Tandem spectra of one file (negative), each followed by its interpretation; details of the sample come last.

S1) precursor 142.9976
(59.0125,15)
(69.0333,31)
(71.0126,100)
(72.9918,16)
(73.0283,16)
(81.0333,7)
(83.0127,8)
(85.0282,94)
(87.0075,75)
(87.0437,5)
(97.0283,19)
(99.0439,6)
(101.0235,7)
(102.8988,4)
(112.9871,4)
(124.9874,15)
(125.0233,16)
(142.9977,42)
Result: Ion formula C5H3O5-; adduct and structure open. This scan alone may not settle the call. The spectrum may be mixed. Retention 7.5 min. Collision energy 30.
Peaks: 142.9977: precursor; 87.0075: C3H3O3- loss of C2O2; 72.9918: C2HO3- loss of C3H2O2; 71.0126: C3H3O2- loss of C2O3; 59.0125: C2H3O2- loss of C3O3

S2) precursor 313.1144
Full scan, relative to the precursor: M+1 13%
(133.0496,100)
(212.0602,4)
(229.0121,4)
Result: Tentative composition C11H21O10-. Retention 7.5 min. Collision energy 30.
Peaks: 133.0496: C5H9O4-

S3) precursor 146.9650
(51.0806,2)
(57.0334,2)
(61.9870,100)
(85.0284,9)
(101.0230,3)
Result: Likely inorganic or metal-containing ion. This scan alone may not settle the call. Retention 7.5 min. Collision energy 30.

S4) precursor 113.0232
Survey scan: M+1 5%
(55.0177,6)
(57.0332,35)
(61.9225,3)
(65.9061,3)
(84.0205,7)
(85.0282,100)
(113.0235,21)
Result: Likely formula C5H6O3 ([M-H]-, ion C5H5O3-). Retention 7.5 min. Collision energy 30.
Candidates for C5H6O3 [M-H]-, with the chance of each: CC1=C(O)C(=O)CO1 39%; 2-methyloxolane-3,4-dione, CC1OCC(=O)C1=O 6%; 3-hydroxy-2H-pyran-5-one, O=C1C=C(O)COC1 4%; other 51%
Peaks: 113.0235: precursor; 85.0282: C4H5O2- loss of CO; 57.0332: C3H5O- loss of C2O2; 55.0177: C3H3O- loss of C2H2O2

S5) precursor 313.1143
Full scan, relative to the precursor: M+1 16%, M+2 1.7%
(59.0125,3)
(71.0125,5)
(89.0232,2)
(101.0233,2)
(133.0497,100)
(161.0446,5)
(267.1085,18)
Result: Tentative composition C11H21O10-. Retention 7.5 min. Collision energy 30.
Peaks: 267.1085: C10H19O8- loss of CH2O2; 161.0446: C6H9O5-; 133.0497: C5H9O4-; 71.0125: C3H3O2-

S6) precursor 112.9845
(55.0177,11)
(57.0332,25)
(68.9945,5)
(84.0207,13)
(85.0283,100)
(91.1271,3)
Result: Ion formula C2F3O2-; adduct and structure open. Some main peaks are unassigned, so the spectrum may be mixed. The spectrum may be mixed. Retention 7.5 min. Collision energy 30.

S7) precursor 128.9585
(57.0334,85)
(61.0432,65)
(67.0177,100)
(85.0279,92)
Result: Tentative composition C3HN2S2-. Some main peaks are unassigned, so the spectrum may be mixed. The spectrum may be mixed. Retention 7.6 min. Collision energy 30.

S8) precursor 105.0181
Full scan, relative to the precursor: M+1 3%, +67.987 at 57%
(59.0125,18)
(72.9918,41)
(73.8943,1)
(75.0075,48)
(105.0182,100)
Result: Tentative composition C3H5O4-. Retention 7.6 min. Collision energy 30.
Peaks: 105.0182: precursor; 75.0075: C2H3O3- loss of CH2O; 72.9918: C2HO3- loss of CH4O; 59.0125: C2H3O2- loss of CH2O2

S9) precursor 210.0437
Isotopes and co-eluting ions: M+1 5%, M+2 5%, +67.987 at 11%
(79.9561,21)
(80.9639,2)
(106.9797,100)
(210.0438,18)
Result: Likely formula C6H13NO5S ([M-H]-, ion C6H12NO5S-). Retention 7.6 min. Collision energy 30.
Candidates for C6H13NO5S [M-H]-, with the chance of each: O=S(=O)(O)CC[N+]1([O-])CCOCC1 (in silico) 12%; CCON(CCS(=O)(=O)O)C(C)=O (in silico) 3%; other 85%
Peaks: 210.0438: precursor; 106.9797: C2H3O3S-

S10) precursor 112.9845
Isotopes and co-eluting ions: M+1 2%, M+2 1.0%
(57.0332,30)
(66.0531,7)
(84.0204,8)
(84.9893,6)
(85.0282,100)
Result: Ion formula C2F3O2-; adduct and structure open. Some main peaks are unassigned, so the spectrum may be mixed. Retention 7.6 min. Collision energy 30.

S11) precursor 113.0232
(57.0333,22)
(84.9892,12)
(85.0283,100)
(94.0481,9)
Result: Likely formula C5H6O3 ([M-H]-, ion C5H5O3-). The spectrum may be mixed. Retention 7.6 min. Collision energy 30.
Candidates for C5H6O3 [M-H]-, with the chance of each: CC1=C(O)C(=O)CO1 14%; other 86%
Peaks: 85.0283: C4H5O2- loss of CO; 57.0333: C3H5O- loss of C2O2

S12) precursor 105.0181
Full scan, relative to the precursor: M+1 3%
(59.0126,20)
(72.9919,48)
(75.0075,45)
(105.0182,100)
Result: Tentative composition C3H5O4-. Retention 7.6 min. Collision energy 30.
Peaks: 105.0182: precursor; 75.0075: C2H3O3- loss of CH2O; 72.9919: C2HO3- loss of CH4O; 59.0126: C2H3O2- loss of CH2O2

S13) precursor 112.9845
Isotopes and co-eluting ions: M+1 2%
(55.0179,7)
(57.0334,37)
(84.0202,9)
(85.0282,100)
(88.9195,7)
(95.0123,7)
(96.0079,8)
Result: Not annotated. Retention 7.6 min. Collision energy 30.

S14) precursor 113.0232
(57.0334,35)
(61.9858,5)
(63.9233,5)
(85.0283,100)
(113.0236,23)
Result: Likely formula C5H6O3 ([M-H]-, ion C5H5O3-). The spectrum may be mixed. Retention 7.7 min. Collision energy 30.
Candidates for C5H6O3 [M-H]-, with the chance of each: CC1=C(O)C(=O)CO1 33%; 3,4-dioxopentanal, CC(=O)C(=O)CC=O 6%; other 61%
Peaks: 113.0236: precursor; 85.0283: C4H5O2- loss of CO; 57.0334: C3H5O- loss of C2O2

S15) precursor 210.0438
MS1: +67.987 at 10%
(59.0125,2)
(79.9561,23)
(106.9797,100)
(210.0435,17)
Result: Likely formula C6H13NO5S ([M-H]-, ion C6H12NO5S-). Retention 7.7 min. Collision energy 30.
Candidates for C6H13NO5S [M-H]-, with the chance of each: O=S(=O)(O)CC[N+]1([O-])CCOCC1 (in silico) 9%; 2-hydroxy-N-methyl-N-(2-sulfoethyl)prop-2-en-1-amine oxide, C=C(O)C[N+](C)([O-])CCS(=O)(=O)O 5%; COC(C)C(=O)NCCS(=O)(=O)O (in silico) 4%; other 82%
Peaks: 210.0435: precursor; 106.9797: C2H3O3S-

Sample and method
Organism: Arabidopsis thaliana
Instrument: Thermo Q Exactive HF hybrid Orbitrap
Preparation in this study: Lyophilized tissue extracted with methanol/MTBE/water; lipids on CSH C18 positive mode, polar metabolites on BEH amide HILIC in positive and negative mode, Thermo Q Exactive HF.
Material: plant tissue
Method: HILIC amide, negative mode
Study: Arabidopsis Nit1 knockout metabolomics
